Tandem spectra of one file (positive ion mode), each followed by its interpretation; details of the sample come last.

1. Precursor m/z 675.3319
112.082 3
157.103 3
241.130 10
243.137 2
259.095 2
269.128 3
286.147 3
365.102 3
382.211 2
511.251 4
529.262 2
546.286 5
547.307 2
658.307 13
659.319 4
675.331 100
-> Mass differences fit NH3 to 658.307, C5H7NO3 to 546.286. Tentative formulas, best first: C35H48N4NaO8+, score 0.17. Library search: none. It comes off at 35 s.

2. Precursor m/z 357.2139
70.065 12 C4H8N+
84.081 17 C5H10N+
86.096 41 C5H12N+
129.102 100 C6H13N2O+
130.104 7
148.045 6
183.116 8 C14H15+
184.109 22
193.019 7
199.180 14 C11H23N2O+
200.135 5
208.108 8
209.091 59 C10H13N2O3+
210.095 10
211.106 10 C10H15N2O3+
226.117 32 C10H16N3O3+
243.145 16
245.062 5
245.112 73 C10H17N2O5+
279.181 6 C14H23N4O2+
321.190 7 C16H25N4O3+
339.199 6 C16H27N4O4+
-> Best ion formula, uncertain: C16H29N4O5+. It comes off at 56 s.

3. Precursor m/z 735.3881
101.071 21 C4H9N2O+
173.128 27 C8H17N2O2+
183.114 6
200.139 16 C9H18N3O2+
201.124 20
207.098 5
228.135 22
311.172 10
312.156 7
329.182 100
330.186 18
400.259 5
428.251 34
429.253 7
511.289 8
529.297 20
530.302 6
535.272 13
598.321 7
616.333 5
699.367 5 C30H51N8O11+
735.387 15 precursor
-> Best ion formula, uncertain: C30H55N8O13+. It comes off at 98 s.

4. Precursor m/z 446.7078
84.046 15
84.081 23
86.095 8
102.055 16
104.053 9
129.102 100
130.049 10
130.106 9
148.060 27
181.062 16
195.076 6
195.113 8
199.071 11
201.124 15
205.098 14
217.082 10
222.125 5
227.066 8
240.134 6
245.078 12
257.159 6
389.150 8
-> Fragments with one fitting formula: 102.055 C4H8NO2+, 86.095 C5H12N+, 84.081 C5H10N+. Possible markers: 84.081 (lysine or pipecolate immonium). Formula: undetermined. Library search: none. It comes off at 167 s.

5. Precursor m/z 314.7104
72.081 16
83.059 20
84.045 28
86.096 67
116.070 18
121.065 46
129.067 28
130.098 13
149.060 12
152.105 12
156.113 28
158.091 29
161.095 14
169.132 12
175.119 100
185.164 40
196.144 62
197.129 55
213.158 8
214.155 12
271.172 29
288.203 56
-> Fragments with one fitting formula: 86.096 C5H12N+, 84.045 C4H6NO+, 72.081 C4H10N+. Possible markers: 86.096 (leucine or isoleucine immonium), 84.045 (glutamate or glutamine fragment). Formula: undetermined. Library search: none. It comes off at 180 s.

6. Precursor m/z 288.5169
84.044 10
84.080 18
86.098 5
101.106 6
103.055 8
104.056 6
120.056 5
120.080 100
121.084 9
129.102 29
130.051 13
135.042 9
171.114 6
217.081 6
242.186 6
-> Fragments with one fitting formula: 84.080 C5H10N+. Possible markers: 84.080 (lysine or pipecolate immonium). Formula: undetermined. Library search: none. It comes off at 171 s.

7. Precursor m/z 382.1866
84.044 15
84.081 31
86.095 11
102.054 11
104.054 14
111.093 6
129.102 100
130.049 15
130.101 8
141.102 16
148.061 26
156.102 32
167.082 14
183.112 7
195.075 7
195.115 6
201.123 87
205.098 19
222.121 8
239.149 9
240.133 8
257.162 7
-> Fragments with one fitting formula: 111.093 C6H11N2+, 102.054 C4H8NO2+, 86.095 C5H12N+, 84.081 C5H10N+. Possible markers: 84.081 (lysine or pipecolate immonium). Tentative formulas, best first: C20H24N5O3+, score 0.17. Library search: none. It comes off at 126 s.

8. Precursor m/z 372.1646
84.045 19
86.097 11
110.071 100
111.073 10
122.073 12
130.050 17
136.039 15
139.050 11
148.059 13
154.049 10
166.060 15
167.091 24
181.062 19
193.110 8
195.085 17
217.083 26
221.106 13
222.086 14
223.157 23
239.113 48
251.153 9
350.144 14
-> Fragments with one fitting formula: 86.097 C5H12N+, 84.045 C4H6NO+. Possible markers: 84.045 (glutamate or glutamine fragment). Formula: undetermined. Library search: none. It comes off at 56 s.

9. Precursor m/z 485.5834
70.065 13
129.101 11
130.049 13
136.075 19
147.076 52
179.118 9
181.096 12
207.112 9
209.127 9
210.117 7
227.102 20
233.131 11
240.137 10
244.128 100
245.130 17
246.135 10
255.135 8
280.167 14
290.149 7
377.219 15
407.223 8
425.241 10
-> Fragments with one fitting formula: 70.065 C4H8N+. Formula: undetermined. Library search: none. It comes off at 173 s.

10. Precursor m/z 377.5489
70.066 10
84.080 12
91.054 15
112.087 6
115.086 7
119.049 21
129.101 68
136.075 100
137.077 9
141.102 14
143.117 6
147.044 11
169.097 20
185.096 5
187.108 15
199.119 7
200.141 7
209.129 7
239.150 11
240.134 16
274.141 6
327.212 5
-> Fragments with one fitting formula: 115.086 C5H11N2O+, 84.080 C5H10N+, 70.066 C4H8N+. Formula: undetermined. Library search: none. It comes off at 174 s.

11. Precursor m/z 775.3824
187.070 9
187.145 26 C9H19N2O2+
198.088 9
215.140 18
217.119 100
218.122 15
274.100 11
286.177 17
345.140 13
412.218 11
413.206 7
428.182 9
430.231 11
446.190 12
513.262 7
531.279 17
541.261 21
542.283 7
559.274 61
560.276 12
561.252 19
775.380 37 precursor
-> Ion C32H55N8O14+, likely [M+H]+ of C32H54N8O14; structure open. It comes off at 76 s.

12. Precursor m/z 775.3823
187.069 7
187.144 35 C9H19N2O2+
215.139 28 C10H19N2O3+
217.118 100
218.120 14
274.104 13
286.177 16
317.148 11
345.141 32
346.160 8
373.208 6
428.174 13
430.233 7
446.191 8
490.211 8
531.284 13
541.261 27
542.265 10
559.273 55
560.273 12
561.258 11
775.381 35 precursor
-> Ion C32H55N8O14+, likely [M+H]+ of C32H54N8O14; structure open. It comes off at 118 s.

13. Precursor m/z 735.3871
101.071 26 C4H9N2O+
173.129 32 C8H17N2O2+
200.140 17
201.123 25 C9H17N2O3+
207.098 5
228.134 33 C10H18N3O3+
272.124 5
308.145 6
312.159 7
329.183 100
330.188 17
428.251 37
429.257 6
511.289 9
517.262 7
529.299 14
530.305 5
535.268 15
580.309 6
598.319 8
599.322 5
735.388 14 precursor
-> Best ion formula, uncertain: C30H55N8O13+. It comes off at 69 s.

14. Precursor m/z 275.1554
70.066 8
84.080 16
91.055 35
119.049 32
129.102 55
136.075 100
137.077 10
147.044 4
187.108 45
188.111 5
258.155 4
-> Fragments with one fitting formula: 84.080 C5H10N+, 70.066 C4H8N+. Possible markers: 84.080 (lysine or pipecolate immonium). Formula: undetermined. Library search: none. It comes off at 25 s.

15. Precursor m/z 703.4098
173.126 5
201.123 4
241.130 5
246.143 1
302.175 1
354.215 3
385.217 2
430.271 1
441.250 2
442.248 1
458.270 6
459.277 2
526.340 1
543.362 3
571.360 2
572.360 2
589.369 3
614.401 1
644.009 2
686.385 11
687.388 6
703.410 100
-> Mass differences fit NH3 to 686.385. Tentative formulas, best first: C33H59N4O12+, score 0.36; C45H55N2O5+, score 0.14. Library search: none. It comes off at 108 s.

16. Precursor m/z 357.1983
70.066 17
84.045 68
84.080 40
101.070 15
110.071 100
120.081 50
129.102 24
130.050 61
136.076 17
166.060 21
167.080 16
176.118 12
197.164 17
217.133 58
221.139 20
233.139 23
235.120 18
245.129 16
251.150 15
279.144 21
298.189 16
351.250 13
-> Fragments with one fitting formula: 101.070 C4H9N2O+, 84.080 C5H10N+, 84.045 C4H6NO+, 70.066 C4H8N+. Possible markers: 84.080 (lysine or pipecolate immonium), 84.045 (glutamate or glutamine fragment), 70.066 (proline immonium). Formula: undetermined. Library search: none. It comes off at 178 s.

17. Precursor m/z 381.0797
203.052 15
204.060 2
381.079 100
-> Best ion formula, uncertain: C15H18NaO10+. It comes off at 14 s.

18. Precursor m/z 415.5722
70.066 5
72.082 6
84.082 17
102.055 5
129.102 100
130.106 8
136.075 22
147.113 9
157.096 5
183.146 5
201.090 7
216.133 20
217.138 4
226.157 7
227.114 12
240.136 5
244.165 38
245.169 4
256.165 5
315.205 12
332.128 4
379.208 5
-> Fragments with one fitting formula: 84.082 C5H10N+, 72.082 C4H10N+. Possible markers: 84.082 (lysine or pipecolate immonium). Formula: undetermined. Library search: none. It comes off at 166 s.

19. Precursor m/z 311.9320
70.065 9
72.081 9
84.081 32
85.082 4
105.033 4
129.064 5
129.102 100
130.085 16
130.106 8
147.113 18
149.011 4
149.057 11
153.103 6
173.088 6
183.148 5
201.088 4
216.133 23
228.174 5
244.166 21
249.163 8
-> Fragments with one fitting formula: 84.081 C5H10N+, 72.081 C4H10N+, 70.065 C4H8N+. Possible markers: 84.081 (lysine or pipecolate immonium). Formula: undetermined. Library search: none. It comes off at 165 s.

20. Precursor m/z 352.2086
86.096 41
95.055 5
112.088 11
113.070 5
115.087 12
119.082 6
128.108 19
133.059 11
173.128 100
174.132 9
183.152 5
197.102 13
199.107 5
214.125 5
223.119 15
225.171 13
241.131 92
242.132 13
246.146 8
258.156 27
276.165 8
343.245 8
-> Fragments with one fitting formula: 115.087 C5H11N2O+, 86.096 C5H12N+. Possible markers: 86.096 (leucine or isoleucine immonium). Formula: undetermined. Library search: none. It comes off at 84 s.

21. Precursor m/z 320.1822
86.096 33 C5H12N+
128.107 18 C7H14NO+
173.128 100 C8H17N2O2+
174.131 8
-> Ion C13H26N3O6+, likely [M+H]+ of C13H25N3O6; structure open. Class: Polypeptides. It comes off at 29 s.
Possible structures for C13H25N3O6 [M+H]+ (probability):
30% Ser-Ile-Thr, CCC(C)C(NC(=O)C(N)CO)C(=O)NC(C(=O)O)C(C)O
7% Ser-Leu-Thr, CC(C)CC(NC(=O)C(N)CO)C(=O)NC(C(=O)O)C(C)O
63% not listed

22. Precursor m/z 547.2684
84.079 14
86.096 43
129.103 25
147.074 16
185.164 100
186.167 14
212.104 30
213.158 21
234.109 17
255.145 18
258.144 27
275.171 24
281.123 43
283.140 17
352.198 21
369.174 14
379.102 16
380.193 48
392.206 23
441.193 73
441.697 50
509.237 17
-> Fragments with one fitting formula: 86.096 C5H12N+, 84.079 C5H10N+. Formula: undetermined. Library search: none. It comes off at 176 s.

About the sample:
Source given for the study: food metagenome
Acquired on: maXis
Preparation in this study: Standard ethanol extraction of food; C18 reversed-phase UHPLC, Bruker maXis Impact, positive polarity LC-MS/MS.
Method: C18 RP-UHPLC, maXis Impact, positive LC-MS/MS
Material: Sour_cream
Extract: ethanol
Project: GFOP - Food - Plate13 complex
